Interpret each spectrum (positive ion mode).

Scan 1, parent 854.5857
89.0590 | 29 C4H9O2+
133.0881 | 17
177.1122 | 10
247.2074 | 13
273.2227 | 8
291.2316 | 17 C19H31O2+
838.5586 | 7
851.4771 | 7
851.5672 | 8
854.5828 | 100 C43H84NO15+ precursor
-> Ion formula probably C43H84NO15+. Likely class: Phenol ethers. Estimated probability 0.75. Elutes at 6.4 min.

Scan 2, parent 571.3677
85.1014 | 39 C6H13+
89.0604 | 90 C4H9O2+
121.0636 | 36 C8H9O+
133.0863 | 100
177.1128 | 84
221.1386 | 34 C10H21O5+
291.2324 | 39 C19H31O2+
562.3533 | 45
562.8568 | 32
571.3677 | 95 C27H55O12+ precursor
-> Composition C27H55O12+; not identified further. A better scan would help confirm this. Estimated probability 0.93. Elutes at 6.3 min.

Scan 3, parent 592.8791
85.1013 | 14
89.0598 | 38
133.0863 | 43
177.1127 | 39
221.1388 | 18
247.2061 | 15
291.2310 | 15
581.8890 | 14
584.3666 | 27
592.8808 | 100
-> Small ions: 89.0598 C4H9O2+, 85.1013 C6H13+. Possible markers: 89.0598 (polyethylene glycol unit). No confident formula. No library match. Elutes at 6.3 min.

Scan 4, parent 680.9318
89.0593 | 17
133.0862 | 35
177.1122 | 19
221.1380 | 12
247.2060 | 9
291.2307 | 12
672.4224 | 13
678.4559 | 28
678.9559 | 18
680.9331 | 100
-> Small ions: 89.0593 C4H9O2+. Possible markers: 89.0593 (polyethylene glycol unit). No confident formula. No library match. Elutes at 6.3 min.

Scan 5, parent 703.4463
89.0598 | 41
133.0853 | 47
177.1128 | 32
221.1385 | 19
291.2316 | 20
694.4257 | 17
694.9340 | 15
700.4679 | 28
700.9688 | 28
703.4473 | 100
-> Small ions: 89.0598 C4H9O2+. Possible markers: 89.0598 (polyethylene glycol unit). No confident formula. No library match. Elutes at 6.3 min.

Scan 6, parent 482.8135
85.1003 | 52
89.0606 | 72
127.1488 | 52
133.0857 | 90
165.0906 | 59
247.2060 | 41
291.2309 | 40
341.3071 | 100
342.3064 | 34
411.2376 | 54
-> Small ions: 127.1488 C9H19+, 85.1003 C6H13+. No confident formula. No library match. Elutes at 6.4 min.

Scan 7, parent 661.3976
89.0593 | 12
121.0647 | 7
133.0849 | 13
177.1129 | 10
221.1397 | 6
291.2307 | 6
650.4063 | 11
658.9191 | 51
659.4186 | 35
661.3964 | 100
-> Ion formula probably C30H61O15+. Elutes at 6.3 min.

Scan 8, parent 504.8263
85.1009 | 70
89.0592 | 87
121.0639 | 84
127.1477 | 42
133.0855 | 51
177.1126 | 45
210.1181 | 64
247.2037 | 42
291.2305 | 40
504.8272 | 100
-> Small ions: 127.1477 C9H19+, 89.0592 C4H9O2+, 85.1009 C6H13+. Possible markers: 89.0592 (polyethylene glycol unit). No confident formula. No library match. Elutes at 6.4 min.

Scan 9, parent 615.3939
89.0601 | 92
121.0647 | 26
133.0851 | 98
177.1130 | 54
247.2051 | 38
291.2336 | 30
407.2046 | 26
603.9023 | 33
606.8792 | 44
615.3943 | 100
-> Ion formula probably C29H59O13+. A better scan would help confirm this. Elutes at 6.3 min.

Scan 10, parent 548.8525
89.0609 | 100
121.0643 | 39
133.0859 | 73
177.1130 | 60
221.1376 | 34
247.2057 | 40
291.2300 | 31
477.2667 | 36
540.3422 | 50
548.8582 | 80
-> No confident formula. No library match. Elutes at 6.3 min.

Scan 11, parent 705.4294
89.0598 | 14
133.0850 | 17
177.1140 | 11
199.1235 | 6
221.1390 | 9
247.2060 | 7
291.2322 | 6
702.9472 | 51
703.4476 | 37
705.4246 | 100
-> Small ions: 89.0598 C4H9O2+. Possible markers: 89.0598 (polyethylene glycol unit). No confident formula. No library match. Elutes at 6.3 min.

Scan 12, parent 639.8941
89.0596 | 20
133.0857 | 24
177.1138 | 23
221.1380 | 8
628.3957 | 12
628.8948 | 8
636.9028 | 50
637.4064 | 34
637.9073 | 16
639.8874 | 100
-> Small ions: 89.0596 C4H9O2+. Possible markers: 89.0596 (polyethylene glycol unit). No confident formula. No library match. Elutes at 6.3 min.

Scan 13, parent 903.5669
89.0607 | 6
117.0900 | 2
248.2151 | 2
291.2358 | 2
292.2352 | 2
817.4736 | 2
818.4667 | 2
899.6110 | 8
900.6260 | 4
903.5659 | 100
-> Ion formula probably C45H84NaO16+. This ion alone may not settle the call. Elutes at 6.4 min.

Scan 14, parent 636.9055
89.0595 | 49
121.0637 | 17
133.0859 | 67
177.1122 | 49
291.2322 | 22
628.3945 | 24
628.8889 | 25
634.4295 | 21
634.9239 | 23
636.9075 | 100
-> Small ions: 89.0595 C4H9O2+. Possible markers: 89.0595 (polyethylene glycol unit). No confident formula. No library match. Elutes at 6.3 min.

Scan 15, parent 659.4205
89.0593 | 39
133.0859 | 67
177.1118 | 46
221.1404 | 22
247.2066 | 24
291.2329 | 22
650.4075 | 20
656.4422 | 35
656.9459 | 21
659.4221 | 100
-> Small ions: 89.0593 C4H9O2+. Possible markers: 89.0593 (polyethylene glycol unit). No confident formula. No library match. Elutes at 6.3 min.

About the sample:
Source: Homo sapiens
Mass spectrometer: maXis impact HD
Extract: 90% ethanol-water
Material: stool (fecal swab)
Method: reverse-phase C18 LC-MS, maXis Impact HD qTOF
Dataset: American Gut Phase 1 - Metabolomics
